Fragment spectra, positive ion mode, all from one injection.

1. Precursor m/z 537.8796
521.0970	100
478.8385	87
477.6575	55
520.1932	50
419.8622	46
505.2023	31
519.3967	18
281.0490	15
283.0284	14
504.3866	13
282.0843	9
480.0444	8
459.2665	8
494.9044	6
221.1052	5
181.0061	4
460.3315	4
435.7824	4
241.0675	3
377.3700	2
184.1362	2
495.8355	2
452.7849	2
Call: Likely inorganic or metal-containing ion. This scan alone may not settle the call. RT 1828 s.

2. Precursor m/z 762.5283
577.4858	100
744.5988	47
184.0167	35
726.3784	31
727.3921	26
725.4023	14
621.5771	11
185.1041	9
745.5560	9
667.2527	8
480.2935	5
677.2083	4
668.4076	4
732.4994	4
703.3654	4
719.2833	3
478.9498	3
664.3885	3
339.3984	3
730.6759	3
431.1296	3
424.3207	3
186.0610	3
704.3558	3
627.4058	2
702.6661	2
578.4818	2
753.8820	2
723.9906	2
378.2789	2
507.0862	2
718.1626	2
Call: Tentative composition C40H77NO10P+. Class: Glycerophospholipids. RT 1976 s.
Annotated peaks: m/z 184.0167 C7H7NO3P+

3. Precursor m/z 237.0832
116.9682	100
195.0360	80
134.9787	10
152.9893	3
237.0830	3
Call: Reads as calcium adduct ion (CaC8H21O3S+). RT 1873 s.

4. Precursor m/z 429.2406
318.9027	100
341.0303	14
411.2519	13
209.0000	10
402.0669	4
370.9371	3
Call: Tentative composition C24H38KO4+. This ion alone may not settle the call. Some main peaks are unassigned, so the spectrum may be mixed. RT 1801 s.

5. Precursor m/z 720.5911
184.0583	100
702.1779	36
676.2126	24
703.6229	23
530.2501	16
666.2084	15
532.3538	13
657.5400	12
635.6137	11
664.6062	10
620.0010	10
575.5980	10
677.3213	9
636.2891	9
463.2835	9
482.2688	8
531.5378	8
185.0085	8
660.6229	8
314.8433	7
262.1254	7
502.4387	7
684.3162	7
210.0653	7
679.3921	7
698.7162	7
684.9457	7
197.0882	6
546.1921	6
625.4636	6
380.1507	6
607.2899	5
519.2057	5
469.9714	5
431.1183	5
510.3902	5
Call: Tentative composition C40H83NO7P+. RT 1547 s.

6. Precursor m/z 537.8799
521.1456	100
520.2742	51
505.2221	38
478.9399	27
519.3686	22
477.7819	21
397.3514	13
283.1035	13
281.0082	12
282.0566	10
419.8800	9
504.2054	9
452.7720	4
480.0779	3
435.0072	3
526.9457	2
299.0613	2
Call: Likely inorganic or metal-containing ion. This scan alone may not settle the call. RT 1978 s.

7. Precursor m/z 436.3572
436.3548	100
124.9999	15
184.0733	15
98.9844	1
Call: Likely formula C23H50NO4P ([M+H]+, ion C23H51NO4P+). RT 1495 s.
Annotated peaks: m/z 98.9844 H4O4P+ | m/z 124.9999 C2H6O4P+ | m/z 184.0733 C5H15NO4P+ | m/z 436.3548 C23H51NO4P+ (precursor)
Possible structures (probability): 2-[hydroxy(octadecoxy)phosphoryl]oxyethyl-trimethylazanium, CCCCCCCCCCCCCCCCCCOP(=O)([O-])OCC[N+](C)(C)C as [M+H]+ (0.48) | CCCCCCCCCCCCCCCCC(C)OP(=O)(O)OCC[N+](C)(C)C as [M+H]+ (0.05) | something else (0.47)

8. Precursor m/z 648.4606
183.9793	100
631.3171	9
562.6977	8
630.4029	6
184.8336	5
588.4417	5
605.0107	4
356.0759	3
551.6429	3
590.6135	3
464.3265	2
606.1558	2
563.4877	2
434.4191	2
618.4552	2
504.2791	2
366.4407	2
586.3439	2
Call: Tentative composition C34H67NO8P+. RT 1903 s.
Annotated peaks: m/z 588.4417 C32H63NO6P+ loss of C2H4O2

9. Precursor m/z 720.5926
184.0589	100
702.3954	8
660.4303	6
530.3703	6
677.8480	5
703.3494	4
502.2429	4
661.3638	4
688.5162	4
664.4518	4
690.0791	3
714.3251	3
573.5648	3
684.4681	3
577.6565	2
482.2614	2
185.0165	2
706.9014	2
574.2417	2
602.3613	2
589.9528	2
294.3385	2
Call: Tentative composition C40H83NO7P+. RT 1458 s.

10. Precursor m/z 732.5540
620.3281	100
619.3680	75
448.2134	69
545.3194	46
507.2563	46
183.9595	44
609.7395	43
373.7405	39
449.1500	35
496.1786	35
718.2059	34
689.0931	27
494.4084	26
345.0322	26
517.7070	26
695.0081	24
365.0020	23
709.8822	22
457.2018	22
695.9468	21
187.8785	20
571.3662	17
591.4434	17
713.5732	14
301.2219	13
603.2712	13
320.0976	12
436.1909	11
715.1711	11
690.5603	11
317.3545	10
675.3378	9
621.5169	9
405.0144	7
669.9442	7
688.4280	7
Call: Tentative composition C40H79NO8P+. RT 1804 s.

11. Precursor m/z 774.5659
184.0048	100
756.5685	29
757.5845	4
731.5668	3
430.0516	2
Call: Tentative composition C42H81NO9P+. Some main peaks are unassigned, so the spectrum may be mixed. RT 1992 s.

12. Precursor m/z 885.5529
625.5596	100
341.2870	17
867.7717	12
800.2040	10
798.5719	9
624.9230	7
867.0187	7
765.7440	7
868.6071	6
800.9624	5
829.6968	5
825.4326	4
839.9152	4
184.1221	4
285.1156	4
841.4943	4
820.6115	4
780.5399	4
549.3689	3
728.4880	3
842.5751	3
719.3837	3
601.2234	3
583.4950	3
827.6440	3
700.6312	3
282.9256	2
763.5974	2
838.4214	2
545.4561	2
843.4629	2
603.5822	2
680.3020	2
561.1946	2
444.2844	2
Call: The ion is C47H82O13P+. This scan alone may not settle the call. RT 1960 s.

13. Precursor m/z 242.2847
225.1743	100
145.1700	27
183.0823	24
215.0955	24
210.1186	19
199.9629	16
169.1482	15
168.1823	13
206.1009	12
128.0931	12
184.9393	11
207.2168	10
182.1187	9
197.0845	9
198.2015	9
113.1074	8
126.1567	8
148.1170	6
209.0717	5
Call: Tentative composition C16H36N+. Some main peaks are unassigned, so the spectrum may be mixed. RT 1431 s.

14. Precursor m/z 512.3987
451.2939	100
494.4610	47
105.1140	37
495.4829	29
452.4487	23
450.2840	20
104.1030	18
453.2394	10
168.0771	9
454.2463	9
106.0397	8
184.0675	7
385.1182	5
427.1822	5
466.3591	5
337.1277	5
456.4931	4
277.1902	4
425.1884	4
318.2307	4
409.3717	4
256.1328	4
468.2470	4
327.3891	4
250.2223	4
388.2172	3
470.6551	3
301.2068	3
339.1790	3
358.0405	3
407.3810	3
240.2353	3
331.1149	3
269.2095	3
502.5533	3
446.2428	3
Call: Small ions: 106.0397 C5H4N3+, 105.1140 C3H13N4+. RT 1493 s.

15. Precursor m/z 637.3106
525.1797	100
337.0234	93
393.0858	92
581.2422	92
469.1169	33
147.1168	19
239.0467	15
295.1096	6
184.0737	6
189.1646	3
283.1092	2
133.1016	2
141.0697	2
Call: [M+H]+ of C33H50O8P2; a weak lead is CC(C)(C)c1ccc(OP2(=O)OCC3(CO2)COP(=O)(Oc2ccc(C(C)(C)C)cc2C(C)(C)C)OC3)c(C(C)(C)C)c1 or something close to it. Class: Organic phosphoric acids and derivatives. RT 1885 s.
Annotated peaks: m/z 147.1168 C11H15+ | m/z 239.0467 C11H12O4P+ | m/z 295.1096 C15H20O4P+ | m/z 337.0234 C11H15O8P2+ | m/z 393.0858 C15H23O8P2+ | m/z 469.1169 C21H27O8P2+ | m/z 525.1797 C25H35O8P2+ | m/z 581.2422 C29H43O8P2+ loss of C4H8
Possible structures for C33H50O8P2 [M+H]+ (probability): CC(C)(C)c1ccc(OP2(=O)OCC3(CO2)COP(=O)(Oc2ccc(C(C)(C)C)cc2C(C)(C)C)OC3)c(C(C)(C)C)c1 (0.38) | something else (0.62)

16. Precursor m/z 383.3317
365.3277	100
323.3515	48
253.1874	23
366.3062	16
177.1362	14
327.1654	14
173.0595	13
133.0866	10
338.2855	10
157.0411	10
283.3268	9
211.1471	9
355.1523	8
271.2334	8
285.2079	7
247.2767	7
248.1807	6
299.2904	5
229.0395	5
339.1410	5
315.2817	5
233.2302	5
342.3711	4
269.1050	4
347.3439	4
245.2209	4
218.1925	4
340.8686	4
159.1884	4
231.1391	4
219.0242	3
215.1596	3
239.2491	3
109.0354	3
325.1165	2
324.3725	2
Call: Losses from the precursor: NH3 to 366.3062. Small ions: 133.0866 C6H13O3+. RT 1747 s.

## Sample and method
Source: Homo sapiens
MS platform: LTQ Orbitrap Velos
Sample: material: cultured lung cells, lipid extract; extract: MPLEx chloroform/methanol, organic phase (lipids); method: lipidomics LC-MS/MS, positive mode, C18 column, LTQ Orbitrap Velos; time: 24 h; treatment: mock infection; strain: Calu-3
Project: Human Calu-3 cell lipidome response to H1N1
